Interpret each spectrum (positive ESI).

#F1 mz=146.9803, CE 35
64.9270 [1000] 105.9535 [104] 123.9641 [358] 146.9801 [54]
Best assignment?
Reads as inorganic or metal-containing ion. It comes off at 5.6 min.

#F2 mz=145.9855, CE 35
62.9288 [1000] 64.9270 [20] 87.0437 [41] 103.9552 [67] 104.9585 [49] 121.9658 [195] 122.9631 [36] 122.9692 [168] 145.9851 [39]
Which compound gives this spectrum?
Reads as inorganic or metal-containing ion. It comes off at 5.6 min.

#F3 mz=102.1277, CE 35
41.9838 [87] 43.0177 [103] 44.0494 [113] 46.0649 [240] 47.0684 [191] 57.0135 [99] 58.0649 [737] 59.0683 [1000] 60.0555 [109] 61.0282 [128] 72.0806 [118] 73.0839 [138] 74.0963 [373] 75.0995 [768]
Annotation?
The ion is C6H16N+. Some main peaks are unassigned, so the spectrum may be mixed. It comes off at 5.6 min.

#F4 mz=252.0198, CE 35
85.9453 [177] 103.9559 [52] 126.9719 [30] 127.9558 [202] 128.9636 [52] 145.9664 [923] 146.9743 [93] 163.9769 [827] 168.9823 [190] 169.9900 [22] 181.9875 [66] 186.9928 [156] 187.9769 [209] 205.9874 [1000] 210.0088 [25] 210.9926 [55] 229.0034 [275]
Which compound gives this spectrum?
Reads as inorganic or metal-containing ion. It comes off at 5.7 min.

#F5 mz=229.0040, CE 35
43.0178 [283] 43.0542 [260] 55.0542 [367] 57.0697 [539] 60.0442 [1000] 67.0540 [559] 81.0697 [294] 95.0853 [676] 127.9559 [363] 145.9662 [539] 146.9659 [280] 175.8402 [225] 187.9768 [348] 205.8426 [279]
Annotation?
No annotation. It comes off at 5.7 min.

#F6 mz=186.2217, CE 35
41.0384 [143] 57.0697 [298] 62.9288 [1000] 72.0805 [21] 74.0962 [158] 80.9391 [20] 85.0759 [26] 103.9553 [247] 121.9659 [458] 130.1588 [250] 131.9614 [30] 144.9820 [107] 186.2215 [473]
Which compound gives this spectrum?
The ion is C12H28N+. Some main peaks are unassigned, so the spectrum may be mixed. It comes off at 5.7 min.

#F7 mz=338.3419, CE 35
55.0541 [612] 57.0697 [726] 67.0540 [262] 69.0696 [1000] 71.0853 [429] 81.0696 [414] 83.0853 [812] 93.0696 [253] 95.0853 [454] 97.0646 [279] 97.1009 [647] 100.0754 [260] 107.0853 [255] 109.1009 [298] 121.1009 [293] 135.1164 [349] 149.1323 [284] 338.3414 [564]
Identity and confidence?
Likely formula C22H43NO ([M+H]+, ion C22H44NO+). Likely class: Fatty Acyls. It comes off at 5.7 min.
Fragment ions: 55.0541 C4H7+; 57.0697 C4H9+; 67.0540 C5H7+; 69.0696 C5H9+; 71.0853 C5H11+; 81.0696 C6H9+; 83.0853 C6H11+; 93.0696 C7H9+; 95.0853 C7H11+; 97.0646 C6H9O+; 97.1009 C7H13+; 100.0754 C5H10NO+; 107.0853 C8H11+; 109.1009 C8H13+; 121.1009 C9H13+; 135.1164 C10H15+; 149.1323 C11H17+; 338.3414 C22H44NO+ (precursor)

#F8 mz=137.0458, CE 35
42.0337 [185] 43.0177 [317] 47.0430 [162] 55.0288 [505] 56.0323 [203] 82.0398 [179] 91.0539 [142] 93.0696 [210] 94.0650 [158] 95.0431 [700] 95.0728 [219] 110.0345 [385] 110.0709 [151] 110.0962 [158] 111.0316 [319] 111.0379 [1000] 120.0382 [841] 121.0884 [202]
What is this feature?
The ion is C5H5N4O+. This scan alone may not settle the call. Some main peaks are unassigned, so the spectrum may be mixed. It comes off at 5.7 min.

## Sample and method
Sample origin: Homo sapiens
Instrument: Thermo Orbitrap Fusion Lumos Tribrid
This injection: health: leukemia, short-term responder to CD19 CAR T therapy; method: HILIC positive mode; material: CAR-T cells; treatment: rapamycin (mTOR inhibitor); outcome: Short term responders
Data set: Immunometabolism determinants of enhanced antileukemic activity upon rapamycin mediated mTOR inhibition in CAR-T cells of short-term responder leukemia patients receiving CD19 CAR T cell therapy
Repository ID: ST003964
